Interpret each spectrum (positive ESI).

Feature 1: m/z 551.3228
327.0756 43 C18H16O4P+
383.1373 98 C22H24O4P+
439.1998 100 C26H32O4P+
495.2618 42 C30H40O4P+
[M+H]+ of C34H47O4P; a weak lead is bis(2,4-ditert-butylphenyl) phenyl phosphate, CC(C)(C)c1ccc(OP(=O)(Oc2ccccc2)Oc2ccc(C(C)(C)C)cc2C(C)(C)C)c(C(C)(C)C)c1 or something close to it. Likely class: Organic phosphoric acids and derivatives. Estimated probability 0.52. RT 2893 s.
Possible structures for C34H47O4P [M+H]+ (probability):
  bis(2,4-ditert-butylphenyl) phenyl phosphate, CC(C)(C)c1ccc(OP(=O)(Oc2ccccc2)Oc2ccc(C(C)(C)C)cc2C(C)(C)C)c(C(C)(C)C)c1 34%
  not listed 66%

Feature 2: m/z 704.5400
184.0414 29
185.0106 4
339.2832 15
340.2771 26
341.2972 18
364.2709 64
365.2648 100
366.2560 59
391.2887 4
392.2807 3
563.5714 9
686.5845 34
Ion formula probably C42H74NO7+. A better scan would help confirm this. RT 2900 s.

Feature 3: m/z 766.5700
184.0315 42
378.2658 10
389.2883 4
404.2785 3
526.3476 4
625.5541 100 C42H73O3+
707.5437 26
723.6222 3
748.7508 4
Ion formula probably C44H81NO7P+. A better scan would help confirm this. Estimated probability 0.74. RT 2907 s.

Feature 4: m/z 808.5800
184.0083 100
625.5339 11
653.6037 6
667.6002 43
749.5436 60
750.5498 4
Ion formula probably C46H83NO8P+. RT 2909 s.

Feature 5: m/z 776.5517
184.0690 4
385.3132 36
390.3299 4
392.3253 100 C21H47NO3P+
635.6187 3
758.6111 14
Ion formula C45H79NO7P+; adduct and structure open. Likely class: Glycerophospholipids. A better scan would help confirm this. Estimated probability 0.98. RT 2913 s.

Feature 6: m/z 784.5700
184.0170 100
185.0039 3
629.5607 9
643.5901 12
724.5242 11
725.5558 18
Ion formula probably C44H81NO8P+. The selected precursor is its M+2 isotope peak. RT 2930 s.

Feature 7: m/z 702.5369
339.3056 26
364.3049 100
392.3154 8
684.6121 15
Ion formula C39H77NO7P+; adduct and structure open. A better scan would help confirm this. RT 2941 s.

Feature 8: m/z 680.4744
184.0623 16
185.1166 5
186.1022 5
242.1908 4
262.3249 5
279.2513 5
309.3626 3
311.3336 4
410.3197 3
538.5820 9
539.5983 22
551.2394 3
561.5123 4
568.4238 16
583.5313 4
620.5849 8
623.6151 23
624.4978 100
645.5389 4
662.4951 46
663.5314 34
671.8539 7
Ion formula probably C42H67NO4P+. Another ion of the same compound would help confirm this. RT 2944 s.

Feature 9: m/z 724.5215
361.2555 29
364.2627 100 C25H34NO+
681.5206 12
706.5543 16
Ion formula probably C41H75NO7P+. Likely class: Glycerophospholipids. Estimated probability 0.86. RT 2948 s.

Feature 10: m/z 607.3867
95.0849 3
327.0757 6 C18H16O4P+
383.1376 33 C22H24O4P+
439.2003 87 C26H32O4P+
495.2621 100 C30H40O4P+
551.3259 3
Ion C38H56O4P+, likely [M+H]+ of C38H55O4P; structure open. Likely class: Organic phosphoric acids and derivatives. Estimated probability 0.87. RT 2951 s.
Possible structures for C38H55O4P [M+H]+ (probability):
  CC(C)(C)c1ccc(OP(=O)(Oc2ccc(C(C)(C)C)cc2C(C)(C)C)Oc2ccc(C(C)(C)C)cc2C(C)(C)C)cc1 (in silico) 16%
  (2-tert-butylphenyl) bis(2,4-ditert-butylphenyl) phosphate, CC(C)(C)c1ccc(OP(=O)(Oc2ccccc2C(C)(C)C)Oc2ccc(C(C)(C)C)cc2C(C)(C)C)c(C(C)(C)C)c1 4%
  not listed 80%

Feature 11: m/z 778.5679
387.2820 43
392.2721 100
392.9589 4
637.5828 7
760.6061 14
Ion formula C45H81NO7P+; adduct and structure open. A better scan would help confirm this. RT 2970 s.

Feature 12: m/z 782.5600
184.0444 91
393.3849 5
394.3386 5
395.3114 4
599.5739 17 C41H75O2+
627.5910 19
641.6264 32
722.7373 6
723.5507 100
724.2505 4
A weak lead: PC 34:1, C42H82NO8P, [M+Na]+. Estimated probability 0.55. RT 2981 s.

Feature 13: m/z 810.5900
183.9985 29 C3H7NO6P+
625.6271 3
627.5649 18 C42H75O3+
751.5602 100 C44H80O7P+
752.5640 6
Ion C46H85NO8P+, likely [M+H]+ of C46H84NO8P; structure open. A better scan would help confirm this. Estimated probability 0.80. RT 2983 s.

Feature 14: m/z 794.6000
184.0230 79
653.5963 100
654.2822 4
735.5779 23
Ion formula probably C46H85NO7P+. RT 2984 s.

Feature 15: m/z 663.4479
439.1997 3
495.2615 28 C30H40O4P+
551.3240 100 C34H48O4P+
607.3862 83 C38H56O4P+
663.4484 25 C42H64O4P+ precursor
Tentatively Tris(2,4-di-tert-butylphenyl)phosphate, CC(C)(C)c1ccc(OP(=O)(Oc2ccc(C(C)(C)C)cc2C(C)(C)C)Oc2ccc(C(C)(C)C)cc2C(C)(C)C)c(C(C)(C)C)c1 (C42H63O4P, [M+H]+). Estimated probability 0.50. RT 3001 s.
Possible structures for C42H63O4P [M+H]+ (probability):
  Tris(2,4-di-tert-butylphenyl)phosphate, CC(C)(C)c1ccc(OP(=O)(Oc2ccc(C(C)(C)C)cc2C(C)(C)C)Oc2ccc(C(C)(C)C)cc2C(C)(C)C)c(C(C)(C)C)c1 50%
  not listed 50%

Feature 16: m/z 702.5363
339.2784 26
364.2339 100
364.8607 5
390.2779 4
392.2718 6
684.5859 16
Ion formula probably C39H77NO7P+. Likely class: Glycerophospholipids. A better scan would help confirm this. Estimated probability 0.78. RT 3004 s.

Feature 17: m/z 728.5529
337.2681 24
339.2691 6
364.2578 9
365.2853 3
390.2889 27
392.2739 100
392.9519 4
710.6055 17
Ion formula probably C41H79NO7P+. RT 3011 s.

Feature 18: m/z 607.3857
439.1988 12 C26H32O4P+
495.2619 48 C30H40O4P+
551.3250 100 C34H48O4P+
607.3865 29 C38H56O4P+ precursor
Ion C38H56O4P+, likely [M+H]+ of C38H55O4P; structure open. Estimated probability 0.72. RT 3014 s.
Possible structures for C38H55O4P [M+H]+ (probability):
  CC(C)(C)c1ccc(OP(=O)(Oc2ccc(C(C)(C)C)cc2C(C)(C)C)Oc2ccc(C(C)(C)C)cc2C(C)(C)C)cc1 (in silico) 12%
  (2-tert-butylphenyl) bis(2,4-ditert-butylphenyl) phosphate, CC(C)(C)c1ccc(OP(=O)(Oc2ccccc2C(C)(C)C)Oc2ccc(C(C)(C)C)cc2C(C)(C)C)c(C(C)(C)C)c1 4%
  CC(C)(C)CC(C)(C)c1ccc(OP(=O)(Oc2ccc(C(C)(C)C)cc2)Oc2ccc(C(C)(C)CC(C)(C)C)cc2)cc1 (in silico) 3%
  not listed 81%

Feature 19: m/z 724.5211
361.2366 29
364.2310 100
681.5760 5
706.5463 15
Ion formula C41H75NO7P+; adduct and structure open. A better scan would help confirm this. RT 3017 s.

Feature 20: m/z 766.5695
184.0010 44
361.2737 12 C26H35N+•
378.2570 100
389.2947 38
392.2657 5
406.2996 42
526.3844 4
611.5551 3
625.5284 91 C38H74O4P+
626.1684 4
707.5317 13 C42H76O6P+
723.5583 3
748.6040 20
Ion formula probably C44H81NO7P+. A better scan would help confirm this. Estimated probability 0.58. RT 3017 s.

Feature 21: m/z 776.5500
184.0050 19
185.0067 3
385.2594 36 C24H35NO3+•
387.2689 5
390.2602 12 C23H36NO4+
392.2747 100 C23H38NO4+
392.9072 4
591.5611 7
635.5508 6
732.5319 4
733.5397 8
758.5643 17
Ion C45H79NO7P+, likely [M+H]+ of C45H78NO7P; structure open. A better scan would help confirm this. Estimated probability 0.73. RT 3018 s.

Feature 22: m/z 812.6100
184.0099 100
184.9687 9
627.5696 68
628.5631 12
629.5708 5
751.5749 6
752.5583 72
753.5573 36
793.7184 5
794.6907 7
Ion formula probably C46H87NO8P+. A better scan would help confirm this. RT 3019 s.

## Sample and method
Organism or sample type: Homo sapiens
Mass spectrometer: LTQ Orbitrap Velos
Preparation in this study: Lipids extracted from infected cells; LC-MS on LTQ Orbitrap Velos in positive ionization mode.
Material: cells
Strain: 2B4
Time: 0 h post-infection
Treatment: mock infection
Method: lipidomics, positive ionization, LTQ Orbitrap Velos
Dose: MOI 5
Study: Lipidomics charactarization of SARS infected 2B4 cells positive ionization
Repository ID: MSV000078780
